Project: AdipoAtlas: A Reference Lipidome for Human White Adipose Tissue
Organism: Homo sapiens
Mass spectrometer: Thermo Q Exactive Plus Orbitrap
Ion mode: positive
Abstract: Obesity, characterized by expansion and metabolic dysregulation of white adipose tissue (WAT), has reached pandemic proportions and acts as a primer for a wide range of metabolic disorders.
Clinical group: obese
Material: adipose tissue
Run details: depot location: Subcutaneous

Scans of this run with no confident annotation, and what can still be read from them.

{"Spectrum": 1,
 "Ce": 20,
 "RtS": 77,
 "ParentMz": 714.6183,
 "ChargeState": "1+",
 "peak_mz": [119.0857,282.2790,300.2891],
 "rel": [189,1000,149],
 "ann": ["C9H11+","C18H36NO+","C18H38NO2+"]}
ID: Best ion formula, uncertain: C49H80NO2+. A better scan would help confirm this.

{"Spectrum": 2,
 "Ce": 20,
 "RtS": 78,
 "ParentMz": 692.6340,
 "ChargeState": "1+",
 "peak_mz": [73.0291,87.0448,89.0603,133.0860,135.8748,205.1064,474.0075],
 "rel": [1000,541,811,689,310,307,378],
 "ann": ["C3H5O2+","C4H7O2+","","","","",""]}
ID: Best ion formula, uncertain: C47H82NO2+. A better scan would help confirm this.

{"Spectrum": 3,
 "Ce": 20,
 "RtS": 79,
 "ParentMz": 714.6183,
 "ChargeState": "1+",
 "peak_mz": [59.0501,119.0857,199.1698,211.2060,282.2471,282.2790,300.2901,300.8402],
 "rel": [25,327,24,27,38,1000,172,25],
 "ann": ["","C9H11+","","","","C18H36NO+","C18H38NO2+",""]}
ID: Best ion formula, uncertain: C49H80NO2+. A better scan would help confirm this.

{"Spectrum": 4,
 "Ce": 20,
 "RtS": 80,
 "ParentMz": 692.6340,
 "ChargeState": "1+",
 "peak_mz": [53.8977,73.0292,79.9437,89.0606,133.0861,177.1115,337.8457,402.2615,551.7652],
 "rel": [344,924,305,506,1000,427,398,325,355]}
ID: Best ion formula, uncertain: C47H82NO2+. A better scan would help confirm this. Much of the strong signal is not assigned to this ion.

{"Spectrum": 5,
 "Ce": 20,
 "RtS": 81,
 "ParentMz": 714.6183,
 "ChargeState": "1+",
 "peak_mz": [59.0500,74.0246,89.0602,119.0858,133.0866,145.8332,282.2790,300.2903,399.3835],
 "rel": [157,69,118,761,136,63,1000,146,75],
 "ann": ["C3H7O+","","","C9H11+","","","C18H36NO+","C18H38NO2+",""]}
ID: Best ion formula, uncertain: C49H80NO2+. A better scan would help confirm this.

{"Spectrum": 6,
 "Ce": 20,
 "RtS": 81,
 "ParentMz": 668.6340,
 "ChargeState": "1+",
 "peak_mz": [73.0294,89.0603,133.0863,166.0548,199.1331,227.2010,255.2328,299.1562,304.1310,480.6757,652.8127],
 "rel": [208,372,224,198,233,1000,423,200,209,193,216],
 "ann": ["C3H5O2+","","","","","C14H27O2+","C16H31O2+","","","",""]}
ID: A weak lead: CE 18:1, C45H78O2, [M+NH4]+.

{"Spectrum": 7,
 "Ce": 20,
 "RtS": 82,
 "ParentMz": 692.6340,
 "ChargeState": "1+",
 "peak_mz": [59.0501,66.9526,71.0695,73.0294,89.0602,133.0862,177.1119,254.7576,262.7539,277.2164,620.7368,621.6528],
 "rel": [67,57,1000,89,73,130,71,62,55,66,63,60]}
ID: Best ion formula, uncertain: C47H82NO2+. A better scan would help confirm this. Much of the strong signal is not assigned to this ion.

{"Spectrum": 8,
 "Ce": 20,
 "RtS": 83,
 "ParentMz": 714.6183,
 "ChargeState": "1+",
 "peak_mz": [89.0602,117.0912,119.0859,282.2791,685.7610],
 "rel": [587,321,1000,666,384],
 "ann": ["","C6H13O2+","C9H11+","C18H36NO+",""]}
ID: Best ion formula, uncertain: C49H80NO2+. A better scan would help confirm this.

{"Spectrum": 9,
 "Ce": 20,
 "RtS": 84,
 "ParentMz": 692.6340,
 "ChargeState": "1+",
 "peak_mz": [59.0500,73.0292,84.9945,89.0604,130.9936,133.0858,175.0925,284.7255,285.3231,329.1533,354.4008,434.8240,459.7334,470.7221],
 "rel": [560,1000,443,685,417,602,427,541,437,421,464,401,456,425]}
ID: Best ion formula, uncertain: C47H82NO2+. A better scan would help confirm this. Much of the strong signal is not assigned to this ion.

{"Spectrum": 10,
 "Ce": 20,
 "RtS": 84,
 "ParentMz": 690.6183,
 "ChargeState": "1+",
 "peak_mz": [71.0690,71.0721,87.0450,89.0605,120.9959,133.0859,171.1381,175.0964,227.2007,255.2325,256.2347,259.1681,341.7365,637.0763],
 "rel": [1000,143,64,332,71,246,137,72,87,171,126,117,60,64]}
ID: Best ion formula, uncertain: C47H80NO2+. A better scan would help confirm this. Much of the strong signal is not assigned to this ion.

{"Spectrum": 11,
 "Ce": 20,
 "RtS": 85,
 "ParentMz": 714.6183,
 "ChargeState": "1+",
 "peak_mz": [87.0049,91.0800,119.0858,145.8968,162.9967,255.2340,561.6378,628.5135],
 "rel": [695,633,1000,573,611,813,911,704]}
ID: Best ion formula, uncertain: C49H80NO2+. A better scan would help confirm this. Much of the strong signal is not assigned to this ion.

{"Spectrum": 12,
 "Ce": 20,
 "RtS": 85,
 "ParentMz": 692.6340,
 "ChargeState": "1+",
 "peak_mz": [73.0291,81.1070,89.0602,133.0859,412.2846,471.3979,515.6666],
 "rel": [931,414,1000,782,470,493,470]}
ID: Best ion formula, uncertain: C47H82NO2+. A better scan would help confirm this. Much of the strong signal is not assigned to this ion.

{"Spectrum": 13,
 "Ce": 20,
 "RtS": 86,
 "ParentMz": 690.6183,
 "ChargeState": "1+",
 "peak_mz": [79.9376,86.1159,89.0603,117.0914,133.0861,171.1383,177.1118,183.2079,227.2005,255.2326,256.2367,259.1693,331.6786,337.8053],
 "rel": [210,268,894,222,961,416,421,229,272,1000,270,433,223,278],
 "ann": ["","","","C6H13O2+","","C10H19O2+","","","C14H27O2+","C16H31O2+","","C17H23O2+","",""]}
ID: Best ion formula, uncertain: C47H80NO2+. A better scan would help confirm this.
Ranked candidates for C47H76O2 [M+NH4]+: CCC=CCC=CCC=CCC=CCCCCCC(=O)OC1CCC2(C)C(=CCC3C2CCC2(C)C(C(C)CCC(C)C(C)C)CCC32)C1 (0.23); SE 29:1/18:4, CCC=CCC=CCC=CCC=CCCCCC(=O)OC1CCC2(C)C(=CCC3C2CCC2(C)C(C(C)CCC(CC)C(C)C)CCC32)C1 (0.08); other (0.69)

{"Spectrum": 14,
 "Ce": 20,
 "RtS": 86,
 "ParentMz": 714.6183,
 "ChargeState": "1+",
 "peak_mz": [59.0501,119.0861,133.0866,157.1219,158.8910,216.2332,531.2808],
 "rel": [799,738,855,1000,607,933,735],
 "ann": ["C3H7O+","C9H11+","","","","C13H30NO+",""]}
ID: Best ion formula, uncertain: C47H81NNaO2+. Another ion of the same compound would help confirm this.

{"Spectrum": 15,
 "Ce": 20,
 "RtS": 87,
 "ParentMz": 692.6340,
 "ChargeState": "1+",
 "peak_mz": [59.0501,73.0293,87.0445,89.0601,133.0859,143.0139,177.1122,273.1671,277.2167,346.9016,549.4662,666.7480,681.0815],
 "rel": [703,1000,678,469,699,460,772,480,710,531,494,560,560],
 "ann": ["C3H7O+","C3H5O2+","C4H7O2+","","","","","","C18H29O2+","","C38H61O2+","",""]}
ID: Best ion formula, uncertain: C47H82NO2+.
